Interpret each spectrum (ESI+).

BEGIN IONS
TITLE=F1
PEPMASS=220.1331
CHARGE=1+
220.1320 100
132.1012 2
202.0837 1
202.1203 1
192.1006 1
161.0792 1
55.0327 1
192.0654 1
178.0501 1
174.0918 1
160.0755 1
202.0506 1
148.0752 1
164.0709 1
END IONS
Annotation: Ion formula C13H18NO2+; adduct and structure open. This scan alone may not settle the call. Observed at 1.5 min.

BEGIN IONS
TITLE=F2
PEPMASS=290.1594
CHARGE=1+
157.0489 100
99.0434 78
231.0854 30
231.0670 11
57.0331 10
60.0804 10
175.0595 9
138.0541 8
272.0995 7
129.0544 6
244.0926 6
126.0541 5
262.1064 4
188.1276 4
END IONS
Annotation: Best ion formula, uncertain: C13H24NO6+. Observed at 1.7 min.
Assigned peaks: 231.0854 C10H15O6+ | 188.1276 C9H18NO3+ | 175.0595 C7H11O5+ | 157.0489 C7H9O4+ | 138.0541 C7H8NO2+ | 129.0544 C6H9O3+ | 126.0541 C6H8NO2+ | 99.0434 C5H7O2+ | 60.0804 C3H10N+ | 57.0331 C3H5O+

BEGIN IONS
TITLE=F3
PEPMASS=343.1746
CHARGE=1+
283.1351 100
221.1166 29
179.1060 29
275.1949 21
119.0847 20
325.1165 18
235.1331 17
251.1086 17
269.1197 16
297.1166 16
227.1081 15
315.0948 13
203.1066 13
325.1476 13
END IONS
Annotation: Low-mass fragments fit 119.0847 C9H11+. Observed at 3.1 min.

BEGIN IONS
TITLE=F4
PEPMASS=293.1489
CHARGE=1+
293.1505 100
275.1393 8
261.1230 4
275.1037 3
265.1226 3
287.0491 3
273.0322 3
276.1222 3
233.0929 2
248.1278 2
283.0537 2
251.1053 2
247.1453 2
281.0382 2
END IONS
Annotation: Losses from the precursor: NH3 to 276.1222, CH4O to 261.1230, CH3NO to 248.1278. Observed at 3.9 min.

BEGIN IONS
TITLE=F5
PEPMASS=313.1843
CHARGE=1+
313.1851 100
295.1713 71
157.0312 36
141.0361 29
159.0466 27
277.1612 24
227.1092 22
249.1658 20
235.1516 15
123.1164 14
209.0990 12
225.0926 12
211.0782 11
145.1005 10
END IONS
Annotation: Low-mass fragments fit 123.1164 C9H15+. Observed at 4.0 min.

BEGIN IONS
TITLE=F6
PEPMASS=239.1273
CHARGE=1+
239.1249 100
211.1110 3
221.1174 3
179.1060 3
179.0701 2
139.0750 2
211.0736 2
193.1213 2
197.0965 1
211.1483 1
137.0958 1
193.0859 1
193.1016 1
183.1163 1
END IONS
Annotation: Losses from the precursor: CH2O2 to 193.1213, C2H6O to 193.0859, C2H4O2 to 179.1060. Low-mass fragments fit 139.0750 C8H11O2+, 137.0958 C9H13O+. Observed at 4.9 min.

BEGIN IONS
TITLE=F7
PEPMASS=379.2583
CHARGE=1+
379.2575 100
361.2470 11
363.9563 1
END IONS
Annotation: Best ion formula, uncertain: C21H35N2O4+. Observed at 5.6 min.
Assigned peaks: 379.2575 C21H35N2O4+ (precursor) | 361.2470 C21H33N2O3+

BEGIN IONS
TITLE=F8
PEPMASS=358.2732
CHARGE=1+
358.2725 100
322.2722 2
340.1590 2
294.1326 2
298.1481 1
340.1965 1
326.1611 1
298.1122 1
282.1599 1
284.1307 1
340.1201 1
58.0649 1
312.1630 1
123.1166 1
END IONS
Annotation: Low-mass fragments fit 123.1166 C9H15+, 58.0649 C3H8N+. Observed at 6.7 min.

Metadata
Source given for the study: environmental samples
Mass spectrometer: LTQ Orbitrap Elite
Study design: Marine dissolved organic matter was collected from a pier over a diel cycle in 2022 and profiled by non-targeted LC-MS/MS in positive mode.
Sample metadata: extract: PPL solid-phase extraction; method: positive mode DDA LC-MS/MS, LTQ Orbitrap Elite; setting: coastal pier, diel sampling; material: seawater dissolved organic matter
Data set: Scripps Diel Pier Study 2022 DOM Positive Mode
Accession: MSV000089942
